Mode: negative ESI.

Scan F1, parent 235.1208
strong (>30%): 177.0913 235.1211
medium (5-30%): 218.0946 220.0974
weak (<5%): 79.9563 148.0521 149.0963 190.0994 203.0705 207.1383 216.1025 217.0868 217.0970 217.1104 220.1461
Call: Losses from the precursor: NH3 to 218.0946, H2O to 217.1104. No formula scored well. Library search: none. Elutes at 1.4 min. CE 35.

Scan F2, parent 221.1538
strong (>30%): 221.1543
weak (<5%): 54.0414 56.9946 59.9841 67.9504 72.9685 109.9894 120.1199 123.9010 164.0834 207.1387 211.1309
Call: Best ion formula, uncertain: C14H21O2-. A better scan would help confirm this. Elutes at 1.2 min. CE 35.

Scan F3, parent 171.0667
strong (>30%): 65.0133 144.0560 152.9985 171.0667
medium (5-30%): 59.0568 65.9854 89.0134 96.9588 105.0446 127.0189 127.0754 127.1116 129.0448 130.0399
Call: Best ion formula, uncertain: C9H7N4-. The call may need more than this one scan. The spectrum may be mixed. Elutes at 1.5 min. CE 35.

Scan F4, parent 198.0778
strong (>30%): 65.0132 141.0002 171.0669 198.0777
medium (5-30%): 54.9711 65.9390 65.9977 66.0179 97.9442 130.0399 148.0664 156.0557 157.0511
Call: Composition C10H8N5-; not identified further. A better scan would help confirm this. Elutes at 0.9 min. CE 35.

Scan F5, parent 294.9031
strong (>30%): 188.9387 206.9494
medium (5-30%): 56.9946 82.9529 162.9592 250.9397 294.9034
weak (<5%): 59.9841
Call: Reads as inorganic or metal-containing ion. Confidence 0.80. Elutes at 1.0 min. CE 35.

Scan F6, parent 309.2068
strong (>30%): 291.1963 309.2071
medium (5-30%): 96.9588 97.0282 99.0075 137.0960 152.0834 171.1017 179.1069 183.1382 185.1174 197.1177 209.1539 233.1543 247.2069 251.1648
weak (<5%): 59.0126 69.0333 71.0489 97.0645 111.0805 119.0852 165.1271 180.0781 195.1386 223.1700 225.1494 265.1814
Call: Composition C18H29O4-; not identified further. A better scan would help confirm this. Elutes at 1.5 min. CE 35.

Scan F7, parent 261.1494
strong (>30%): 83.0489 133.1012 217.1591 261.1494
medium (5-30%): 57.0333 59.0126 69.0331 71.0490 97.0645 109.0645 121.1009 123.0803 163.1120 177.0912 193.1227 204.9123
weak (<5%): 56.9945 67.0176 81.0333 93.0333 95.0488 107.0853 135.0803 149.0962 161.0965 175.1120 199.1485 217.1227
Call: C16H21O3-; most likely C16H22O3 as [M-H]-. No structure assigned. Elutes at 1.4 min. CE 35.

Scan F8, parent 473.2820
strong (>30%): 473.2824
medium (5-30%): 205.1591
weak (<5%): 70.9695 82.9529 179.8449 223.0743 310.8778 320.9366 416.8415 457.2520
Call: Composition C28H42O4P-; not identified further. A better scan would help confirm this. Elutes at 0.9 min. CE 35.

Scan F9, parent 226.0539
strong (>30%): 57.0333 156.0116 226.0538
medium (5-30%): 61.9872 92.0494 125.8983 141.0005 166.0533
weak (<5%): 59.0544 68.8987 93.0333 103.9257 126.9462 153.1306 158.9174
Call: Best ion formula, uncertain: C10H12NO3S-. The call may need more than this one scan. Elutes at 0.9 min. CE 35.

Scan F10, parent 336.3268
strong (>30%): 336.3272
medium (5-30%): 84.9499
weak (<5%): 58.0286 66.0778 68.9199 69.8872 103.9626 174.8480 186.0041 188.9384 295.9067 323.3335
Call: Best ion formula, uncertain: C22H42NO-. A better scan would help confirm this. Elutes at 1.3 min. CE 35.

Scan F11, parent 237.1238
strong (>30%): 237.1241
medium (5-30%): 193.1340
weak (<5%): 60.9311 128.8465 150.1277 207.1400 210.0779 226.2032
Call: Best ion formula, uncertain: C12H17N2O3-. Elutes at 1.0 min. CE 35.

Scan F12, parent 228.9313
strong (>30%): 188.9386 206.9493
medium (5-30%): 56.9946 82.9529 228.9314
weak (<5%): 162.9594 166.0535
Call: Reads as inorganic or metal-containing ion. Confidence 0.80. Elutes at 1.3 min. CE 35.

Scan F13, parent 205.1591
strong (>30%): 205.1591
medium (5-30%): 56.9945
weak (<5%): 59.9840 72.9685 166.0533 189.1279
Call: Best ion formula, uncertain: C14H21O-. May be an in-source fragment. Elutes at 0.8 min. CE 35.

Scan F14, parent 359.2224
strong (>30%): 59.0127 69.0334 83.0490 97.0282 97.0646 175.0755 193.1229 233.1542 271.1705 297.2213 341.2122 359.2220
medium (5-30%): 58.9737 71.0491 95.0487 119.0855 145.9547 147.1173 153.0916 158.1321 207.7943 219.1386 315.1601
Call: Composition C22H31O4-; not identified further. Elutes at 1.5 min. CE 35.

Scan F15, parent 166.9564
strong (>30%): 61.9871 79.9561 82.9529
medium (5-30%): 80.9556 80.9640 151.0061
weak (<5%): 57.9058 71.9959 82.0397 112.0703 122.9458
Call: Reads as inorganic or metal-containing ion. Confidence 0.80. Elutes at 1.2 min. CE 35.

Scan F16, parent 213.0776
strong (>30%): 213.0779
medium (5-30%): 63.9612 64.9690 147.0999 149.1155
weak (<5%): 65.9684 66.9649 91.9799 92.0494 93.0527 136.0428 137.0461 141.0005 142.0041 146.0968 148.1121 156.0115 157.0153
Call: Losses from the precursor: C4H8 to 157.0153. Small ions: 157.0153 C6H5O5-. No formula scored well. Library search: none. Elutes at 1.4 min. CE 35.

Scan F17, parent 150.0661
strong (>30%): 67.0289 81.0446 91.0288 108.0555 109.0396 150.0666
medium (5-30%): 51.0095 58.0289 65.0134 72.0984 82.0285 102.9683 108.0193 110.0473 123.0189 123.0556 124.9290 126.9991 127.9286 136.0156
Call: Losses from the precursor: HCN to 123.0556, C2H2O to 108.0555. No formula scored well. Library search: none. Elutes at 1.2 min. CE 35.

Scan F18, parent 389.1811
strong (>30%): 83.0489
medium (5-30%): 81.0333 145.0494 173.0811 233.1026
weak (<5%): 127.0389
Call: Best ion formula, uncertain: C18H29O9-. This ion alone may not settle the call. Elutes at 1.4 min. CE 35.

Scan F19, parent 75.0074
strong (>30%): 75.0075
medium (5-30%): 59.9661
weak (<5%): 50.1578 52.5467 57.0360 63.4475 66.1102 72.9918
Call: Reads as inorganic or metal-containing ion. A better scan would help confirm this. Confidence 0.78. Elutes at 0.8 min. CE 35.

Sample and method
Acquired on: Q Exactive
Sample: latitude and longitude as deposited: 48.15 N, 123.01 W; setting: Puget Sound seawater, 8 m depth, summer; time: 48 hours; dose: 90 nM; method: HILIC negative mode DDA; treatment: 13C7,15N-labelled homarine; material: marine particulate matter on filter
Title: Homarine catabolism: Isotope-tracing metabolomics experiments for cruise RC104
